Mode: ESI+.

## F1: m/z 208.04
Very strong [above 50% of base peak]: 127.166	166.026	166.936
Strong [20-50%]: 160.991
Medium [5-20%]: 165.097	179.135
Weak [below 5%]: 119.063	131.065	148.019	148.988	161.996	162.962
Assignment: Reads as inorganic or metal-containing ion. A better scan would help confirm this. Estimated probability 0.76. It comes off at 1145 s.

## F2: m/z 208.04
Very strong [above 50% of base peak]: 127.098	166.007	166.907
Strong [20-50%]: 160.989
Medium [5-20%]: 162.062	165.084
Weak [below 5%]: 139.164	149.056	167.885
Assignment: Reads as inorganic or metal-containing ion. A better scan would help confirm this. Estimated probability 0.76. It comes off at 1148 s.

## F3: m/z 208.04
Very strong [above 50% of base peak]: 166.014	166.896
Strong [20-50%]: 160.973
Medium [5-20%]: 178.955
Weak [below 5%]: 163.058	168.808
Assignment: Reads as inorganic or metal-containing ion. A better scan would help confirm this. Estimated probability 0.78. It comes off at 1146 s.

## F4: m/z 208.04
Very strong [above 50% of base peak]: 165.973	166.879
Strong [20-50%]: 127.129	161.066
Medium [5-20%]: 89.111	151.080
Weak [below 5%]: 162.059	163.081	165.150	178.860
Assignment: Reads as inorganic or metal-containing ion. A better scan would help confirm this. Estimated probability 0.78. It comes off at 1144 s.

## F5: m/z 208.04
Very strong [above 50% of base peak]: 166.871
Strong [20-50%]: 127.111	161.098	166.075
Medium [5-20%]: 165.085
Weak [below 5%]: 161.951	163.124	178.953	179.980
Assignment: Reads as inorganic or metal-containing ion. A better scan would help confirm this. Estimated probability 0.78. It comes off at 1148 s.

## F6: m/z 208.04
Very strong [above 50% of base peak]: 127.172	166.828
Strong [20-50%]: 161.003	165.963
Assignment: Reads as inorganic or metal-containing ion. A better scan would help confirm this. Estimated probability 0.75. It comes off at 1140 s.

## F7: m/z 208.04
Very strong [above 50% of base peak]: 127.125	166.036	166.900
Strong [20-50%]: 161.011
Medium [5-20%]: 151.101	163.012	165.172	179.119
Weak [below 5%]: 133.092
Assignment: Reads as inorganic or metal-containing ion. A better scan would help confirm this. Estimated probability 0.78. It comes off at 1142 s.

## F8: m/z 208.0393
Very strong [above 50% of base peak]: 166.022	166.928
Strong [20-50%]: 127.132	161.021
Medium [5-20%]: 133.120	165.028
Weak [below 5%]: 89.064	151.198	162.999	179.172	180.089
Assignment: Reads as inorganic or metal-containing ion. A better scan would help confirm this. Estimated probability 0.78. It comes off at 1143 s.

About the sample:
Sample origin: Thalassiosira pseudonana
Acquired on: Thermo Scientific LTQ FT Ultra
Extract: 90:10 water:acetonitrile
Method: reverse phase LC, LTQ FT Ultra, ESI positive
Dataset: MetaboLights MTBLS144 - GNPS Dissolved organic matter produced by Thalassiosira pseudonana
Keywords: Thalassiosira pseudonana
Accession: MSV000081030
